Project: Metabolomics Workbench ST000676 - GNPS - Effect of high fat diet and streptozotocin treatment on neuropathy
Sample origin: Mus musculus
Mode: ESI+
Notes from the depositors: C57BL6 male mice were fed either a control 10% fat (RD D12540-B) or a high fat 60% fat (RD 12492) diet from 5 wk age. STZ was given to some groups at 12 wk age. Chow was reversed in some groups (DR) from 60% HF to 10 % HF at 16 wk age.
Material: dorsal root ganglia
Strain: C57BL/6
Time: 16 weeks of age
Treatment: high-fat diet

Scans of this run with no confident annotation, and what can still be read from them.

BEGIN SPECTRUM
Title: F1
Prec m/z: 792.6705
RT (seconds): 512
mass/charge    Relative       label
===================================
   265.2581        0.01
   310.3166        0.01
   491.3700        0.08 C30H51O5+
   493.3903        0.34 C30H53O5+
   495.3956        0.04
   519.4050        0.14 C32H55O5+
   577.5151        0.12 C37H69O4+
   603.5259        0.08
   603.5531        0.03 C36H75O6+
   605.5471        0.02 C39H73O4+
   606.5576        0.03
   607.5505        0.16
   651.5348        0.14
   734.5934        0.01 C44H80NO7+ loss of C4H10
   775.6436        0.02 C48H87O7+ loss of NH3
   792.6685        1.00 C48H90NO7+ precursor
END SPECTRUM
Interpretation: Ion formula probably C48H90NO7+.

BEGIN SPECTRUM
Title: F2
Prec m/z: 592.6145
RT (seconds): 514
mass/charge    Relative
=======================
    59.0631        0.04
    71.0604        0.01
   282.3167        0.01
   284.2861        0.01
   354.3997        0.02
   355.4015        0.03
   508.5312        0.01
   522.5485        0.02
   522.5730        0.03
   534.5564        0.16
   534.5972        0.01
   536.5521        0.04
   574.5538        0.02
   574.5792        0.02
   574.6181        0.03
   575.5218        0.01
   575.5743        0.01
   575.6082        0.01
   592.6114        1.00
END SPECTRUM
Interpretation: Likely inorganic or metal-containing ion.

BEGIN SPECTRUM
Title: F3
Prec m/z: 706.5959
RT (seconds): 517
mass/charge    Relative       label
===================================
    59.0632        0.08
   184.0709        0.02
   262.2679        0.01
   407.3139        0.28 C25H43O4+
   409.3346        0.26
   411.3583        0.03
   433.3337        0.05
   573.4668        0.03
   601.5186        0.34 C39H69O4+
   630.5986        0.01
   630.6383        0.03
   647.5540        0.03
   648.6215        0.01
   648.6410        0.02
   648.6716        0.01
   671.4106        0.02
   688.6674        0.02
   689.5790        0.07
   706.5981        1.00 C43H80NO6+ precursor
END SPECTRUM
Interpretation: Ion formula probably C43H80NO6+.

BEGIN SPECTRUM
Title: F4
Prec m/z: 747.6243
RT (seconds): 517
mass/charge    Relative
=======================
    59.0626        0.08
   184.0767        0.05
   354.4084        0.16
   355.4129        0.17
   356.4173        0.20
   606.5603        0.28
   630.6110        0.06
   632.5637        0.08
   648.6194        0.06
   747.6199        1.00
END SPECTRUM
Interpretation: Ion formula probably C45H83N2O6+. Another ion of the same compound would help confirm this.

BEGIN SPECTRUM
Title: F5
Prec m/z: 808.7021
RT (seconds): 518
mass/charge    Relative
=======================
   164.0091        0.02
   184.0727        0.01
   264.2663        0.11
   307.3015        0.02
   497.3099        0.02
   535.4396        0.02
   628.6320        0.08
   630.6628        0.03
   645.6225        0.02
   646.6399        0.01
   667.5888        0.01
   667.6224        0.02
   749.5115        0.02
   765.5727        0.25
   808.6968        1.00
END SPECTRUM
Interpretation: Ion formula probably C49H94NO7+.

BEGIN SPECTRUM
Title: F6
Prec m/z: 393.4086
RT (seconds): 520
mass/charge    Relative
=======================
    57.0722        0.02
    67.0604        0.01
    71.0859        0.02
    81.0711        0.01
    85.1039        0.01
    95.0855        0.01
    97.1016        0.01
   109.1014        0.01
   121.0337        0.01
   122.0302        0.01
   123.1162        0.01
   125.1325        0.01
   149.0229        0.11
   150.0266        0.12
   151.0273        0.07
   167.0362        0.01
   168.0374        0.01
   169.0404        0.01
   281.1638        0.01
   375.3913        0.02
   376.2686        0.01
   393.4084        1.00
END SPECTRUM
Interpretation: Ion formula probably C27H53O+. Another ion of the same compound would help confirm this.

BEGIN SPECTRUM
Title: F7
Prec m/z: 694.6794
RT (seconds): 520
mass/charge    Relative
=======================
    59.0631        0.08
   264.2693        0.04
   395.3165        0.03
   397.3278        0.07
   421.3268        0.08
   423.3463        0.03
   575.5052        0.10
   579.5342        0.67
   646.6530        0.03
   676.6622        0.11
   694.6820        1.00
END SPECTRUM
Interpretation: Likely inorganic or metal-containing ion. A better scan would help confirm this.

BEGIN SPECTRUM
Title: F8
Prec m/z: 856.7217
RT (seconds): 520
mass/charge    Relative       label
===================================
   264.2692        0.08  C18H34N+
   658.6508        0.29 C44H84NO2+
   676.6586        0.37 C44H86NO3+
   694.6723        0.04 C44H88NO4+
   838.7134        1.00 C50H96NO8+ loss of H2O
   856.7211        0.57 C50H98NO9+ precursor
END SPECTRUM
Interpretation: A weak lead: HexCer 44:1;O3, C50H97NO9, [M+H]+.

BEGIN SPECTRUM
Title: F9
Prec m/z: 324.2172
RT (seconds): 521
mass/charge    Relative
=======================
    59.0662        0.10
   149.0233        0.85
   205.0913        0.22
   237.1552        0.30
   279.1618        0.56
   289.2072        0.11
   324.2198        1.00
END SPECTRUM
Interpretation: Ion formula probably C18H30NO4+. A better scan would help confirm this.

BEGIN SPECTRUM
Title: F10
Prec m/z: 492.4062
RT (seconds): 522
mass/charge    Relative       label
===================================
    60.0866        0.07
   102.1270        1.00
   149.0233        0.07   C8H5O3+
   242.2848        0.13  C16H36N+
   363.1606        0.06
   441.8543        0.06
   492.4061        0.70 C30H54NO4+ precursor
END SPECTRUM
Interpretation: Ion formula probably C30H54NO4+. A better scan would help confirm this.

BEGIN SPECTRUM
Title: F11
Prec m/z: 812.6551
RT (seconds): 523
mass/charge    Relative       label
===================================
   184.0741        0.02 C5H15NO4P+
   207.9938        0.03
   264.2669        0.10  C18H34N+
   282.2881        0.02
   339.2907        0.04
   390.2781        0.02
   421.3678        0.05 C27H49O3+
   423.3828        0.03 C27H51O3+
   474.3737        0.02
   602.6289        0.02
   605.5448        0.02
   614.6227        0.04 C42H80NO+
   614.6513        0.02
   627.5063        0.03
   627.5279        0.03
   632.6325        0.18 C42H82NO2+
   649.5940        0.02 C45H77O2+
   671.6279        0.04
   725.5475        0.02 C42H78O7P+ loss of C5H13N
   794.6871        0.38
   812.6561        1.00 C47H91NO7P+ precursor
END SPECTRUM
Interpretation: The ion is C47H91NO7P+.

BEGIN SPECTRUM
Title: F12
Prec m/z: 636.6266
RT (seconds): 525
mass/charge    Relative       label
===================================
   250.2493        0.05
   264.2683        0.32  C18H34N+
   282.2757        0.04
   600.6117        0.08
   618.6167        1.00 C41H80NO2+ loss of H2O
   636.6310        0.46 C41H82NO3+ precursor
END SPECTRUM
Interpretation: A weak lead: Cer 41:1;O2, C41H81NO3, [M+H]+.

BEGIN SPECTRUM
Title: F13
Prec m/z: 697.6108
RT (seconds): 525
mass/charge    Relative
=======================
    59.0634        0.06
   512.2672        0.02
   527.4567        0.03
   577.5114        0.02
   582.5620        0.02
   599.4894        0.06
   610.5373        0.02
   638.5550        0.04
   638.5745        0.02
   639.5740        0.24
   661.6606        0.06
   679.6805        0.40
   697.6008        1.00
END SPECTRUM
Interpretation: Likely inorganic or metal-containing ion.

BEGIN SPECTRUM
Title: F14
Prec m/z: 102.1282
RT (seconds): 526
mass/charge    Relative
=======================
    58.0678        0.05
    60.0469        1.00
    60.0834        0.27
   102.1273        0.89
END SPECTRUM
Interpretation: Ion formula probably C6H16N+.

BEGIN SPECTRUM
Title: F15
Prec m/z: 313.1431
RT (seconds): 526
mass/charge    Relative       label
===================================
    65.0480        0.04
    91.0551        0.72     C7H7+
   149.0233        1.00   C8H5O3+
   205.0850        0.36 C12H13O3+
   239.0685        0.07 C15H11O3+ loss of C4H10O
   253.1480        0.05
   253.2109        0.05
END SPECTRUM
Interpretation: Likely Benzyl butyl phthalate, CCCCOC(=O)c1ccccc1C(=O)OCc1ccccc1 or a close isomer (C19H20O4, [M+H]+). Class: Benzene and substituted derivatives.
Ranked candidates for C19H20O4 [M+H]+: Benzyl butyl phthalate, CCCCOC(=O)c1ccccc1C(=O)OCc1ccccc1 0.72; not listed 0.28

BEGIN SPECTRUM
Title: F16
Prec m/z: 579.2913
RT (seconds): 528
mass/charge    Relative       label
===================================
   301.1401        1.00 C16H22NaO4+
   562.5645        0.07
   579.2917        0.21 C32H44NaO8+ precursor
END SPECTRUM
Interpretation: Ion formula probably C32H44NaO8+.
